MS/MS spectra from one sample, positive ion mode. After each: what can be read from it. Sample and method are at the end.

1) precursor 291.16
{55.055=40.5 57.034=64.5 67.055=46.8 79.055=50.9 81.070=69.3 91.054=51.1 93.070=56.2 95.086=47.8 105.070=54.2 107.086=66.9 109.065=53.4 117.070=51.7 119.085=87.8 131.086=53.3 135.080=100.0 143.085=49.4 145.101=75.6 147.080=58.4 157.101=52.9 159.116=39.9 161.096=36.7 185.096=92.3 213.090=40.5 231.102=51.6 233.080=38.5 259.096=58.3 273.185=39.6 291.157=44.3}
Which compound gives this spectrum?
By mass alone: 161.096 C11H13O+, 157.101 C12H13+, 147.080 C10H11O+, 135.080 C9H11O+, 131.086 C10H11+, 119.085 C9H11+, 117.070 C9H9+, 109.065 C7H9O+, 107.086 C8H11+, 105.070 C8H9+, 95.086 C7H11+, 93.070 C7H9+, 91.054 C7H7+, 81.070 C6H9+, 79.055 C6H7+, 67.055 C5H7+, 57.034 C3H5O+, 55.055 C4H7+. Possible markers: 91.054 (benzyl or tropylium). It comes off at 4.1 min.

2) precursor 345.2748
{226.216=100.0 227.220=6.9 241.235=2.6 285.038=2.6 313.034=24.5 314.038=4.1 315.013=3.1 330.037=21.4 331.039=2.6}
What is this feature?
No annotation. It comes off at 4.2 min.

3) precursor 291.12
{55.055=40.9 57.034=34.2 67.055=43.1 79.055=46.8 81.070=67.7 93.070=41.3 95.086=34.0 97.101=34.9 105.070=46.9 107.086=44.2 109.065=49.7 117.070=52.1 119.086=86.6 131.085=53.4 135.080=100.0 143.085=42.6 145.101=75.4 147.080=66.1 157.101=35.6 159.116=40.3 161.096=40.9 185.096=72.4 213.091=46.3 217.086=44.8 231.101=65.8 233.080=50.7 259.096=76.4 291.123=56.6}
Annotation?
By mass alone: 161.096 C11H13O+, 145.101 C11H13+, 135.080 C9H11O+, 131.085 C10H11+, 119.086 C9H11+, 117.070 C9H9+, 109.065 C7H9O+, 107.086 C8H11+, 105.070 C8H9+, 97.101 C7H13+, 95.086 C7H11+, 93.070 C7H9+, 81.070 C6H9+, 79.055 C6H7+, 67.055 C5H7+, 55.055 C4H7+. It comes off at 4.0 min.

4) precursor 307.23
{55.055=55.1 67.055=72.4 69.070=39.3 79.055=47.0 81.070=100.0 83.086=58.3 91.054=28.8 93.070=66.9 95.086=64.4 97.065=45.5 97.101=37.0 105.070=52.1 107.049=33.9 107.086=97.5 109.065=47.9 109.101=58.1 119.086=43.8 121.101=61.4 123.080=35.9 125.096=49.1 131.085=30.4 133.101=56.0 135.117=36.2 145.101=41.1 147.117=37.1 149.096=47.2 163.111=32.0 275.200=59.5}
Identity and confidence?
By mass alone: 107.086 C8H11+, 107.049 C7H7O+, 105.070 C8H9+, 97.101 C7H13+, 97.065 C6H9O+, 95.086 C7H11+, 93.070 C7H9+, 91.054 C7H7+, 83.086 C6H11+, 81.070 C6H9+, 79.055 C6H7+, 69.070 C5H9+, 67.055 C5H7+. Possible markers: 91.054 (benzyl or tropylium). It comes off at 4.1 min.

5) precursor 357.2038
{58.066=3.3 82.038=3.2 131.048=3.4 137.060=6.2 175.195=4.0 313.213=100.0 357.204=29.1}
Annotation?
No annotation. It comes off at 4.1 min.

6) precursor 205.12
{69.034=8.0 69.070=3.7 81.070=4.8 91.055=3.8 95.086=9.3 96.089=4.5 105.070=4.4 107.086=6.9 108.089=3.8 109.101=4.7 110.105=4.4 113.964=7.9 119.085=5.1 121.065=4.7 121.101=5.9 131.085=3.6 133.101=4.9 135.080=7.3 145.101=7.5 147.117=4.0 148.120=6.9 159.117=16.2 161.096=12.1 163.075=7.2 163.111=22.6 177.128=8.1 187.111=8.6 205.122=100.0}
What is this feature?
By mass alone: 161.096 C11H13O+, 135.080 C9H11O+, 131.085 C10H11+, 109.101 C8H13+, 107.086 C8H11+, 95.086 C7H11+, 81.070 C6H9+, 69.070 C5H9+, 69.034 C4H5O+. It comes off at 4.1 min.

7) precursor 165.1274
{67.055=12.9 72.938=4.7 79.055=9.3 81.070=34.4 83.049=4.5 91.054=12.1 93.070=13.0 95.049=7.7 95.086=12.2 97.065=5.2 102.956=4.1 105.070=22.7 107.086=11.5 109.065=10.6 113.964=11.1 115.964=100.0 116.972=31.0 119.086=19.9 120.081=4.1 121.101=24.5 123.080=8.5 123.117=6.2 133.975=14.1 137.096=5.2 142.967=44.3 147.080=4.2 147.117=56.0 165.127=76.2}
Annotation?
By mass alone: 147.117 C11H15+, 137.096 C9H13O+, 123.117 C9H15+, 119.086 C9H11+, 109.065 C7H9O+, 107.086 C8H11+, 105.070 C8H9+, 97.065 C6H9O+, 95.086 C7H11+, 95.049 C6H7O+, 93.070 C7H9+, 91.054 C7H7+, 81.070 C6H9+, 79.055 C6H7+, 67.055 C5H7+. It comes off at 4.3 min.

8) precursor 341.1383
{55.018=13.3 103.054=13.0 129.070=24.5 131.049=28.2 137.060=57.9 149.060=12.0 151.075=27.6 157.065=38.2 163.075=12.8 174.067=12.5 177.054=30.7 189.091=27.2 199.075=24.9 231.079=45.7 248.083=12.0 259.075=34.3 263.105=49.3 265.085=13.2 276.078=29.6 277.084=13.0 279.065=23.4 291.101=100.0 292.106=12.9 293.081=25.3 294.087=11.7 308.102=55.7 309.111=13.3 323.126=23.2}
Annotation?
By mass alone: 157.065 C11H9O+, 129.070 C10H9+, 103.054 C8H7+, 55.018 C3H3O+. It comes off at 4.2 min.

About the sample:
Species: Euphorbiaceae
MS platform: Q-Exactive Plus
Preparation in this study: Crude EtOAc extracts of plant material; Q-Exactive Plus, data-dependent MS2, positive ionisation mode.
Setting: New Caledonia
Extract: ethyl acetate
Method: Q-Exactive Plus, ddMS2, positive mode
Material: plant crude extract
Project: New Caledonian Euphorbiaceae part1
Tags: euphorbiaceae, new-caledonia
